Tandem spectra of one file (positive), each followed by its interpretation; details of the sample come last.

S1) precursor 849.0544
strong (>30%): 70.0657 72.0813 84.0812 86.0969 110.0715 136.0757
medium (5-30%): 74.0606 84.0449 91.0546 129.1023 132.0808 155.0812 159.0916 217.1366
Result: Low-mass fragments fit 110.0715 C5H8N3+, 91.0546 C7H7+, 86.0969 C5H12N+, 84.0812 C5H10N+, 84.0449 C4H6NO+, 74.0606 C3H8NO+, 72.0813 C4H10N+, 70.0657 C4H8N+. No formula scored well. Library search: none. RT = 7.8 min

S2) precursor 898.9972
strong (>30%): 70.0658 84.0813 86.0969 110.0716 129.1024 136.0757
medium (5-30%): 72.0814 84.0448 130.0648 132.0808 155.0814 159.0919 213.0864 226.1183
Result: Low-mass fragments fit 110.0716 C5H8N3+, 86.0969 C5H12N+, 84.0813 C5H10N+, 84.0448 C4H6NO+. No formula scored well. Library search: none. RT = 7.8 min

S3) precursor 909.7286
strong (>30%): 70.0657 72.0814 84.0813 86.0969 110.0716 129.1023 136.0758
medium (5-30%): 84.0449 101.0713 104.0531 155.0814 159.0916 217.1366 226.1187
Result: Low-mass fragments fit 110.0716 C5H8N3+, 101.0713 C4H9N2O+, 86.0969 C5H12N+, 84.0813 C5H10N+, 84.0449 C4H6NO+. No formula scored well. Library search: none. RT = 7.8 min

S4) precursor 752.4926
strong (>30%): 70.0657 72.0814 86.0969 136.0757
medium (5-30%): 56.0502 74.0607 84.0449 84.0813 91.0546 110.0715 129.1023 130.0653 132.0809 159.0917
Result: Low-mass fragments fit 110.0715 C5H8N3+, 91.0546 C7H7+, 86.0969 C5H12N+, 84.0813 C5H10N+, 84.0449 C4H6NO+. No formula scored well. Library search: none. RT = 7.9 min

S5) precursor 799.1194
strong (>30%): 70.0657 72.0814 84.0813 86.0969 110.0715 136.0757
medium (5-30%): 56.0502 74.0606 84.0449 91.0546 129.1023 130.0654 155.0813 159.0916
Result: Low-mass fragments fit 110.0715 C5H8N3+, 91.0546 C7H7+, 86.0969 C5H12N+, 84.0813 C5H10N+, 84.0449 C4H6NO+, 72.0814 C4H10N+. No formula scored well. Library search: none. RT = 7.9 min

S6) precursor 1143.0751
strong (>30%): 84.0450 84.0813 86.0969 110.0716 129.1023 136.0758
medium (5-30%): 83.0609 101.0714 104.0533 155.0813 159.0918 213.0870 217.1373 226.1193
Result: Low-mass fragments fit 110.0716 C5H8N3+, 101.0714 C4H9N2O+, 86.0969 C5H12N+, 84.0813 C5H10N+, 84.0450 C4H6NO+, 83.0609 C4H7N2+. No formula scored well. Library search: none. RT = 7.9 min

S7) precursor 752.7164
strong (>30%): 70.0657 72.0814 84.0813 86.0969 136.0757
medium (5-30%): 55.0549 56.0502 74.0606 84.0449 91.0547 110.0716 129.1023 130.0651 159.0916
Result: Low-mass fragments fit 110.0716 C5H8N3+, 91.0547 C7H7+, 86.0969 C5H12N+, 84.0813 C5H10N+, 84.0449 C4H6NO+, 74.0606 C3H8NO+, 72.0814 C4H10N+. No formula scored well. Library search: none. RT = 7.9 min

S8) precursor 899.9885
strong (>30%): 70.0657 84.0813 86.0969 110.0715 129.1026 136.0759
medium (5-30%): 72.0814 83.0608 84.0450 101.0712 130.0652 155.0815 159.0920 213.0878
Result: Low-mass fragments fit 110.0715 C5H8N3+, 101.0712 C4H9N2O+, 86.0969 C5H12N+, 84.0813 C5H10N+, 83.0608 C4H7N2+. No formula scored well. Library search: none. RT = 7.9 min

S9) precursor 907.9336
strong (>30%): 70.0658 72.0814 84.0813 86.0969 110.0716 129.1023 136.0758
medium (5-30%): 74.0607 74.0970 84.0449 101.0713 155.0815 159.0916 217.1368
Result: Low-mass fragments fit 110.0716 C5H8N3+, 101.0713 C4H9N2O+, 86.0969 C5H12N+, 84.0813 C5H10N+, 84.0449 C4H6NO+. No formula scored well. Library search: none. RT = 8.0 min

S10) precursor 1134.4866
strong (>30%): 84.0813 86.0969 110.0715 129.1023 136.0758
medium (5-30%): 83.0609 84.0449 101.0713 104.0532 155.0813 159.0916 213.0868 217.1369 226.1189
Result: Low-mass fragments fit 110.0715 C5H8N3+, 101.0713 C4H9N2O+, 86.0969 C5H12N+, 84.0813 C5H10N+, 84.0449 C4H6NO+, 83.0609 C4H7N2+. No formula scored well. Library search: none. RT = 8.0 min

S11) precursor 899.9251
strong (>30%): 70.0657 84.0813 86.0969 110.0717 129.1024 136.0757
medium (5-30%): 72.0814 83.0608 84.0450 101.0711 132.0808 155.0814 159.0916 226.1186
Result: Low-mass fragments fit 110.0717 C5H8N3+, 101.0711 C4H9N2O+, 86.0969 C5H12N+, 84.0813 C5H10N+, 83.0608 C4H7N2+. No formula scored well. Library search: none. RT = 8.1 min

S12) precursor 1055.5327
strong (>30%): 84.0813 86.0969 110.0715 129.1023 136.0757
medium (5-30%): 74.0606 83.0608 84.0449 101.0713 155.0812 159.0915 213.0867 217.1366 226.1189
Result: Low-mass fragments fit 110.0715 C5H8N3+, 101.0713 C4H9N2O+, 86.0969 C5H12N+, 84.0813 C5H10N+, 84.0449 C4H6NO+, 83.0608 C4H7N2+. No formula scored well. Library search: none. RT = 8.1 min

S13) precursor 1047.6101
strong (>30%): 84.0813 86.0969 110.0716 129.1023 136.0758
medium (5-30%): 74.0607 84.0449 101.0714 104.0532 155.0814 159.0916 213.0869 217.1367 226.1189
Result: Low-mass fragments fit 110.0716 C5H8N3+, 101.0714 C4H9N2O+, 86.0969 C5H12N+, 84.0813 C5H10N+, 84.0449 C4H6NO+. No formula scored well. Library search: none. RT = 8.2 min

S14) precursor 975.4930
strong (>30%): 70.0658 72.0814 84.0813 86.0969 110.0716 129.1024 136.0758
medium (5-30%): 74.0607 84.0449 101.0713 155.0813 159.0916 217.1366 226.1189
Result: Low-mass fragments fit 110.0716 C5H8N3+, 101.0713 C4H9N2O+, 86.0969 C5H12N+, 84.0813 C5H10N+, 84.0449 C4H6NO+. No formula scored well. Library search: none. RT = 8.2 min

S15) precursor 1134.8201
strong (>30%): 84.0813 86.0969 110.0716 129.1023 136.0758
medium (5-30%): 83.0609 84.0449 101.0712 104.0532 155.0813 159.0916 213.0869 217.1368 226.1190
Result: Low-mass fragments fit 110.0716 C5H8N3+, 101.0712 C4H9N2O+, 86.0969 C5H12N+, 84.0813 C5H10N+, 84.0449 C4H6NO+, 83.0609 C4H7N2+. No formula scored well. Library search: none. RT = 8.2 min

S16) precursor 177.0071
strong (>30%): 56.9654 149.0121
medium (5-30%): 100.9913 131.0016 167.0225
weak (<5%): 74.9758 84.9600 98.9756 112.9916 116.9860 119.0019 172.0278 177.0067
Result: Likely calcium adduct ion: CaC4H9O5+. Estimated probability 0.97. RT = 8.3 min

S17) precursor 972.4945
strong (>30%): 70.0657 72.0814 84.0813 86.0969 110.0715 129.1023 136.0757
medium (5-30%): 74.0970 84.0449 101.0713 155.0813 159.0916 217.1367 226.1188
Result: Low-mass fragments fit 110.0715 C5H8N3+, 101.0713 C4H9N2O+, 86.0969 C5H12N+, 84.0813 C5H10N+, 84.0449 C4H6NO+, 74.0970 C4H12N+. No formula scored well. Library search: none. RT = 8.5 min

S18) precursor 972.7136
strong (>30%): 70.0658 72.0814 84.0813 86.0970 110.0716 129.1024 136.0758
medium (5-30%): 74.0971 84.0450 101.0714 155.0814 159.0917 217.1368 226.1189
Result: Low-mass fragments fit 110.0716 C5H8N3+, 101.0714 C4H9N2O+, 86.0970 C5H12N+, 84.0813 C5H10N+, 84.0450 C4H6NO+. No formula scored well. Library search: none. RT = 8.5 min

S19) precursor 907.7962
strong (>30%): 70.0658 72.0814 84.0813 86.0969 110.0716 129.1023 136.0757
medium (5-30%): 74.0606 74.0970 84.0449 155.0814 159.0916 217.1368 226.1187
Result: Low-mass fragments fit 110.0716 C5H8N3+, 86.0969 C5H12N+, 84.0813 C5H10N+, 84.0449 C4H6NO+, 74.0970 C4H12N+. No formula scored well. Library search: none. RT = 8.5 min

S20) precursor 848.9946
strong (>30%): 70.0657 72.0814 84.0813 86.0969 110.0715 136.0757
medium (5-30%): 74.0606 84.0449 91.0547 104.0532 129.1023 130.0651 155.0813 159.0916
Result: Low-mass fragments fit 110.0715 C5H8N3+, 91.0547 C7H7+, 86.0969 C5H12N+, 84.0813 C5H10N+, 84.0449 C4H6NO+, 74.0606 C3H8NO+. No formula scored well. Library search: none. RT = 8.6 min

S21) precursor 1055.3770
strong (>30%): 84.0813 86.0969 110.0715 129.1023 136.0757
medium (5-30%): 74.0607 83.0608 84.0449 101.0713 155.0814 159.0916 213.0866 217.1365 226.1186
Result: Low-mass fragments fit 110.0715 C5H8N3+, 101.0713 C4H9N2O+, 86.0969 C5H12N+, 84.0813 C5H10N+, 84.0449 C4H6NO+, 83.0608 C4H7N2+. No formula scored well. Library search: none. RT = 8.6 min

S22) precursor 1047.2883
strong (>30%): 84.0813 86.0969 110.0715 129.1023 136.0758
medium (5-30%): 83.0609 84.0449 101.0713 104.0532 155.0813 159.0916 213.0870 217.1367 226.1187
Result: Low-mass fragments fit 110.0715 C5H8N3+, 101.0713 C4H9N2O+, 86.0969 C5H12N+, 84.0813 C5H10N+, 84.0449 C4H6NO+, 83.0609 C4H7N2+. No formula scored well. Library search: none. RT = 8.6 min

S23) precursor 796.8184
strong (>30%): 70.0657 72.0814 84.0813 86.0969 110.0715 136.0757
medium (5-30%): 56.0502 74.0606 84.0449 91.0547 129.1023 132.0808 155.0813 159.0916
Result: Low-mass fragments fit 110.0715 C5H8N3+, 91.0547 C7H7+, 86.0969 C5H12N+, 84.0813 C5H10N+, 84.0449 C4H6NO+, 74.0606 C3H8NO+, 72.0814 C4H10N+, 70.0657 C4H8N+. No formula scored well. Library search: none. RT = 8.6 min

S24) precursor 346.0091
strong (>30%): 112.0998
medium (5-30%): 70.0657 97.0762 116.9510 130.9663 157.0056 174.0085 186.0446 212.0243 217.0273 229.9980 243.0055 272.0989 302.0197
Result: Mass differences fit CO2 to 302.0197. Low-mass fragments fit 97.0762 C5H9N2+. No formula scored well. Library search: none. RT = 8.7 min

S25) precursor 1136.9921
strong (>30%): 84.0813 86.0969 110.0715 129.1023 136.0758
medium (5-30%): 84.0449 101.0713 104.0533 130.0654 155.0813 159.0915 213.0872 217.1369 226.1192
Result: Low-mass fragments fit 110.0715 C5H8N3+, 101.0713 C4H9N2O+, 86.0969 C5H12N+, 84.0813 C5H10N+, 84.0449 C4H6NO+. No formula scored well. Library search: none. RT = 8.7 min

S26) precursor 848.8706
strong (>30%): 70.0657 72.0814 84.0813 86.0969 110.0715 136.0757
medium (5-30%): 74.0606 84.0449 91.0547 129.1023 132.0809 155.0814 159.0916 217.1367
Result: Low-mass fragments fit 110.0715 C5H8N3+, 91.0547 C7H7+, 86.0969 C5H12N+, 84.0813 C5H10N+, 84.0449 C4H6NO+, 74.0606 C3H8NO+, 72.0814 C4H10N+. No formula scored well. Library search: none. RT = 8.8 min

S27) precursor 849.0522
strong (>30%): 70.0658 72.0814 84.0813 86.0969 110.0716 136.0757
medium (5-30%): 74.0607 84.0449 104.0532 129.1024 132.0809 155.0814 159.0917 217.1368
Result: Low-mass fragments fit 110.0716 C5H8N3+, 86.0969 C5H12N+, 84.0813 C5H10N+, 84.0449 C4H6NO+. No formula scored well. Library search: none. RT = 8.9 min

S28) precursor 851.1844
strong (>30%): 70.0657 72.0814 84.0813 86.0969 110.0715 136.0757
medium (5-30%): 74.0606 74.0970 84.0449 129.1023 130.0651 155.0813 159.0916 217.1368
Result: Low-mass fragments fit 110.0715 C5H8N3+, 86.0969 C5H12N+, 84.0813 C5H10N+, 84.0449 C4H6NO+, 74.0970 C4H12N+, 72.0814 C4H10N+. No formula scored well. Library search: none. RT = 8.9 min

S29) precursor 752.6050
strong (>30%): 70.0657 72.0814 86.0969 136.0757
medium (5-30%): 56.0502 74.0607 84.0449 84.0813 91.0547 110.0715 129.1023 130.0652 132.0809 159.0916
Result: Low-mass fragments fit 110.0715 C5H8N3+, 91.0547 C7H7+, 86.0969 C5H12N+, 84.0813 C5H10N+, 84.0449 C4H6NO+. No formula scored well. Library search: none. RT = 8.9 min

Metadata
Mass spectrometer: Q Exactive HF
Study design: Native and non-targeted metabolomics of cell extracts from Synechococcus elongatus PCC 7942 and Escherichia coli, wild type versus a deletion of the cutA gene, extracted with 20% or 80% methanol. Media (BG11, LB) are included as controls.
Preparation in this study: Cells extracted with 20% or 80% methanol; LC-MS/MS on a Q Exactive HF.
Sample: run type: pooled QC
Title: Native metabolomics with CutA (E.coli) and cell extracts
